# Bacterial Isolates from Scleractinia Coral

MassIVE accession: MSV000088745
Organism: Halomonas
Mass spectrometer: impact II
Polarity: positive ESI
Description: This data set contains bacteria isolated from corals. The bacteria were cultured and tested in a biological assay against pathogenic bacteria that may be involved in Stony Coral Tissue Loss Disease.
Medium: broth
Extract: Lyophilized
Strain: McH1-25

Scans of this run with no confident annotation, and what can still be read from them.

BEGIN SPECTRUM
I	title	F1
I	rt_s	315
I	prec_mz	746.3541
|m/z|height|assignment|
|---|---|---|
|70.0648|23|C4H8N+|
|129.1018|9|C6H13N2O+|
|147.1124|11|C6H15N2O2+|
|217.1337|64|C13H17N2O+|
|226.1549|14|C11H20N3O2+|
|244.1653|91|C11H22N3O3+|
|259.0743|16||
|356.1280|6||
|411.2025|4||
|746.3536|100|precursor|
END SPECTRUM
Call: C35H52N7O9S+; most likely C35H51N7O9S as [M+H]+. No structure assigned. Likely class: Polypeptides.
Possible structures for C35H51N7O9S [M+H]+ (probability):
0.20 CS(=O)CCC(NC(=O)C1CCC(=O)N1)C(=O)N1CCCC1C(=O)NC(Cc1ccccc1)C(=O)N1CCCC1C(=O)NC(CCCCN)C(=O)O (in silico)
0.80 none of these

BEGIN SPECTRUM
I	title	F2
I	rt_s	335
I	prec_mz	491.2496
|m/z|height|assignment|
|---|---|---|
|70.0645|44|C4H8N+|
|72.0803|10|C4H10N+|
|102.0543|4|C4H8NO2+|
|136.0750|12|C8H10NO+|
|229.1541|42|C11H21N2O3+|
|263.1382|100|C14H19N2O3+|
|279.1341|6|C14H19N2O4+|
|491.2481|4|precursor|
END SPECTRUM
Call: Tentatively CCC(C)C(NC(=O)C(N)CC(=O)O)C(=O)N1CCCC1C(=O)NC(Cc1ccccc1)C(=O)O or a related isomer (C24H34N4O7, [M+H]+).
Possible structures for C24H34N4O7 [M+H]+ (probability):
0.10 CC(C)C(NC(=O)C(N)CCC(=O)O)C(=O)N1CCCC1C(=O)NC(Cc1ccccc1)C(=O)O (in silico)
0.05 CCC(C)C(NC(=O)C(N)CC(=O)O)C(=O)N1CCCC1C(=O)NC(Cc1ccccc1)C(=O)O
0.04 CC(C)C(N)C(=O)NC(CCC(=O)O)C(=O)N1CCCC1C(=O)NC(Cc1ccccc1)C(=O)O (in silico)
0.81 none of these

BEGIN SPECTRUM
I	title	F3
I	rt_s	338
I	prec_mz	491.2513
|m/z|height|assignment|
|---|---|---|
|70.0646|67|C4H8N+|
|102.0545|6|C4H8NO2+|
|136.0753|29|C8H10NO+|
|201.1239|6||
|229.1546|100|C11H21N2O3+|
|263.1393|97|C14H19N2O3+|
|489.2718|6||
|491.2516|5|precursor|
END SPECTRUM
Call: Tentatively CCC(C)C(NC(=O)C(N)CC(=O)O)C(=O)N1CCCC1C(=O)NC(Cc1ccccc1)C(=O)O or a related isomer (C24H34N4O7, [M+H]+).
Possible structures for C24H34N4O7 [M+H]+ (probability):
0.10 CC(C)C(NC(=O)C(N)CCC(=O)O)C(=O)N1CCCC1C(=O)NC(Cc1ccccc1)C(=O)O (in silico)
0.05 CCC(C)C(NC(=O)C(N)CC(=O)O)C(=O)N1CCCC1C(=O)NC(Cc1ccccc1)C(=O)O
0.04 CC(C)C(N)C(=O)NC(CCC(=O)O)C(=O)N1CCCC1C(=O)NC(Cc1ccccc1)C(=O)O (in silico)
0.81 none of these

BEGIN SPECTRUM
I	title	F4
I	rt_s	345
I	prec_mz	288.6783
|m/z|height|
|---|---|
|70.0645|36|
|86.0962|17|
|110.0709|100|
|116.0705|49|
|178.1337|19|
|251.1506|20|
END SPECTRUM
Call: Small ions: 86.0962 C5H12N+, 70.0645 C4H8N+. Commonly read as 86.0962 (leucine or isoleucine immonium), 70.0645 (proline immonium), though other structures fit. Formula: undetermined. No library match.

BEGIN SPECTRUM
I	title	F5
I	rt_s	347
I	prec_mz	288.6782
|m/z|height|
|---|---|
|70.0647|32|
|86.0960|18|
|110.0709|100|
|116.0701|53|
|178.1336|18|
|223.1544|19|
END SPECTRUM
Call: Small ions: 86.0960 C5H12N+, 70.0647 C4H8N+. Commonly read as 86.0960 (leucine or isoleucine immonium), 70.0647 (proline immonium), though other structures fit. Formula: undetermined. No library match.

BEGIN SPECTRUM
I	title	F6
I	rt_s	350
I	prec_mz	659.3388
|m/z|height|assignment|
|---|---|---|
|70.0647|31|C4H8N+|
|120.0804|5|C8H10N+|
|143.1178|4||
|169.0974|5|C8H13N2O2+|
|217.1335|29|C13H17N2O+|
|245.1134|100||
|268.1656|4||
|415.2338|6||
|489.2354|18|C29H33N2O5+ loss of C3H14N4O4|
|659.3398|46|precursor|
END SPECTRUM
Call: [M+H]+ of C32H46N6O9; probably CC(NC(=O)C(N)C(C)C)C(=O)N1CCCC1C(=O)NC(Cc1ccccc1)C(=O)N1CCCC1C(=O)NC(CCC(=O)O)C(=O)O or a near isomer. Likely class: Carboxylic acids and derivatives.
Possible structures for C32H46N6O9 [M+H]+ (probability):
0.73 CC(NC(=O)C(N)C(C)C)C(=O)N1CCCC1C(=O)NC(Cc1ccccc1)C(=O)N1CCCC1C(=O)NC(CCC(=O)O)C(=O)O
0.27 none of these

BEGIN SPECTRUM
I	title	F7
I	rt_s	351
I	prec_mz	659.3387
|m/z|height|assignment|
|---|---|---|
|70.0645|29|C4H8N+|
|120.0806|4||
|143.1178|3||
|169.0966|5|C8H13N2O2+|
|217.1329|28|C13H17N2O+|
|245.1131|100||
|268.1650|4||
|415.2341|6||
|489.2345|16||
|659.3391|42|precursor|
END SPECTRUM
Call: [M+H]+ of C32H46N6O9; probably CC(NC(=O)C(N)C(C)C)C(=O)N1CCCC1C(=O)NC(Cc1ccccc1)C(=O)N1CCCC1C(=O)NC(CCC(=O)O)C(=O)O or a near isomer. Likely class: Carboxylic acids and derivatives.
Possible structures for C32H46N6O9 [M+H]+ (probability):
0.73 CC(NC(=O)C(N)C(C)C)C(=O)N1CCCC1C(=O)NC(Cc1ccccc1)C(=O)N1CCCC1C(=O)NC(CCC(=O)O)C(=O)O
0.27 none of these

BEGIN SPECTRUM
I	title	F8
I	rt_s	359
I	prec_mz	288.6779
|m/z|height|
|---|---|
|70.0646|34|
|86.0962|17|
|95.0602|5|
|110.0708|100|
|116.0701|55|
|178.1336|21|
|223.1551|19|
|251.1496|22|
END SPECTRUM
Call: Small ions: 86.0962 C5H12N+, 70.0646 C4H8N+. Commonly read as 86.0962 (leucine or isoleucine immonium), 70.0646 (proline immonium), though other structures fit. Formula: undetermined. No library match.

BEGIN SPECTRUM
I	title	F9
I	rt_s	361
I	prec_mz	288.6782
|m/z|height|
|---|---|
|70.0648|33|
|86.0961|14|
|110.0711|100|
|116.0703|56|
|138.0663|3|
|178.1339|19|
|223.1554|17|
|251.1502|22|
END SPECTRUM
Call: Small ions: 86.0961 C5H12N+, 70.0648 C4H8N+. Commonly read as 70.0648 (proline immonium), though other structures fit. Formula: undetermined. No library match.

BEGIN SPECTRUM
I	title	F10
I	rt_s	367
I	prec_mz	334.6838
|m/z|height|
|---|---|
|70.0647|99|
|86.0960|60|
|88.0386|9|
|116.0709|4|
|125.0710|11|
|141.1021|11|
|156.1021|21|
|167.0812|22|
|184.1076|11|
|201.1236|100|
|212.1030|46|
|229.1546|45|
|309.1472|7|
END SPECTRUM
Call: Small ions: 125.0710 C6H9N2O+, 88.0386 C3H6NO2+, 86.0960 C5H12N+, 70.0647 C4H8N+. Commonly read as 86.0960 (leucine or isoleucine immonium), 70.0647 (proline immonium), though other structures fit. Formula: undetermined. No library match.

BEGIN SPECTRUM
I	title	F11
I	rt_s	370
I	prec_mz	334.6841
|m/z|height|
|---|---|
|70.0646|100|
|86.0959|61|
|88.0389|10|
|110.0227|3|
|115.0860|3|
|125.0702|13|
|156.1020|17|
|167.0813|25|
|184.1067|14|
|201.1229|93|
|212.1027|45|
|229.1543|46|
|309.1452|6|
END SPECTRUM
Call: Small ions: 88.0389 C3H6NO2+, 86.0959 C5H12N+, 70.0646 C4H8N+. Commonly read as 86.0959 (leucine or isoleucine immonium), 70.0646 (proline immonium), though other structures fit. Formula: undetermined. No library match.

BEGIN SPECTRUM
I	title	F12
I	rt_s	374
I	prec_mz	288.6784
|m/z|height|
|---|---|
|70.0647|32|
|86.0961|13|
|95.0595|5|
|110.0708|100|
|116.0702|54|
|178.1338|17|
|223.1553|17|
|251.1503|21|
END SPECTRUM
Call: Small ions: 86.0961 C5H12N+, 70.0647 C4H8N+. Commonly read as 70.0647 (proline immonium), though other structures fit. Formula: undetermined. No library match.

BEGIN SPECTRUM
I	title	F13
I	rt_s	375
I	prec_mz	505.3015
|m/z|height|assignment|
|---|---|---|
|70.0646|29|C4H8N+|
|229.1545|100|C11H21N2O3+|
|230.1577|11||
|277.1553|4||
END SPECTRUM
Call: Best ion formula, uncertain: C26H41N4O6+.
Possible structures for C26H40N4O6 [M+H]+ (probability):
0.12 CCC(C)C(NC(=O)C1CCCN1C(=O)C(NC(=O)C(N)Cc1ccc(O)cc1)C(C)CC)C(=O)O
0.06 COc1ccc(CC(N)C(=O)NC(C(=O)N2CCCC2C(=O)NC(CC(C)C)C(=O)O)C(C)C)cc1 (in silico)
0.03 CC(C)CC(NC(=O)C1CCCN1C(=O)C(CC(C)C)NC(=O)C(N)Cc1ccc(O)cc1)C(=O)O (in silico)
0.03 CC(C)CC(N)C(=O)NC(Cc1ccc(O)cc1)C(=O)N1CCCC1C(=O)NC(CC(C)C)C(=O)O (in silico)
0.76 none of these

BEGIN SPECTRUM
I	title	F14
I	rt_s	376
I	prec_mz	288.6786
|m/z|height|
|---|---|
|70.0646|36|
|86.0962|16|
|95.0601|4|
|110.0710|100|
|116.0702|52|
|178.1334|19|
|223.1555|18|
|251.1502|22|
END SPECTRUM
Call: Small ions: 86.0962 C5H12N+, 70.0646 C4H8N+. Commonly read as 86.0962 (leucine or isoleucine immonium), 70.0646 (proline immonium), though other structures fit. Formula: undetermined. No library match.

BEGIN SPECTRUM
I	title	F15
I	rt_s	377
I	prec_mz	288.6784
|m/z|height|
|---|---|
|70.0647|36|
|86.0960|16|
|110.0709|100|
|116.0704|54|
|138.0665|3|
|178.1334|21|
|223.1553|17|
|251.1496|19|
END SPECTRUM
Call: Small ions: 86.0960 C5H12N+, 70.0647 C4H8N+. Commonly read as 86.0960 (leucine or isoleucine immonium), 70.0647 (proline immonium), though other structures fit. Formula: undetermined. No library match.
